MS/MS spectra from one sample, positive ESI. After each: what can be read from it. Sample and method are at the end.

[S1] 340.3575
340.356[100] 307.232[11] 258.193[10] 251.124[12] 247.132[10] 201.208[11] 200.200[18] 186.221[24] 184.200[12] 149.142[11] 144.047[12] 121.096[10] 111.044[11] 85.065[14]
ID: Ion formula probably C22H46NO+. It comes off at 6.4 min.

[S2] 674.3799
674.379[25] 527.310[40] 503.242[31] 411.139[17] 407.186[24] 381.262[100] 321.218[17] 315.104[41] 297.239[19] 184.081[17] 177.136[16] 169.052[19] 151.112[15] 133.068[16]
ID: Ion formula probably C32H58NaO13+. The selected precursor is its M+1 isotope peak. It comes off at 7.0 min.

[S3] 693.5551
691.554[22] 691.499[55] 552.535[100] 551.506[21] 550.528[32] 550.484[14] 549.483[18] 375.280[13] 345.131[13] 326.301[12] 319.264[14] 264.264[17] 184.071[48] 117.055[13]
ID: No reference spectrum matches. No formula scored well. Neutral losses: C2H8NO4P to 552.535. By mass alone: 117.055 C5H9O3+. It comes off at 8.9 min.

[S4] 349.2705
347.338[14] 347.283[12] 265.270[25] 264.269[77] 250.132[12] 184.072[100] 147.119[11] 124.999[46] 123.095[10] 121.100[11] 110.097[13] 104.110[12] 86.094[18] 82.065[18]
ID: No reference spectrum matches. No formula scored well. By mass alone: 121.100 C9H13+, 110.097 C7H12N+, 82.065 C5H8N+. It comes off at 9.2 min.

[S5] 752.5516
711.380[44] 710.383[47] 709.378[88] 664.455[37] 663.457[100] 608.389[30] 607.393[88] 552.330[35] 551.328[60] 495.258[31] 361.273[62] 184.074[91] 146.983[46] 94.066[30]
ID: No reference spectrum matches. No formula scored well. It comes off at 10.7 min.

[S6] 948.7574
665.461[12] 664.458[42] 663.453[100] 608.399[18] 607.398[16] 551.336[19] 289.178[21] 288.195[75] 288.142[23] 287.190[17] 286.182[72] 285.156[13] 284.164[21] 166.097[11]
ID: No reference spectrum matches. No formula scored well. It comes off at 10.9 min.

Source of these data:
Source given for the study: Pseudomonas aeruginosa group
Instrument: maXis
Study design: Sputum samples from people with cystic fibrosis, healthy controls and a control group were grown in artificial media mimicking the CF lung at different pH values. The design tests how medium pH affects the metabolome of the resulting cultures. Raw sputum samples are also included.
Material: sputum culture in artificial CF medium
Setting: pH 7.5
Health: cystic fibrosis
Study: WinCF pH Experiments
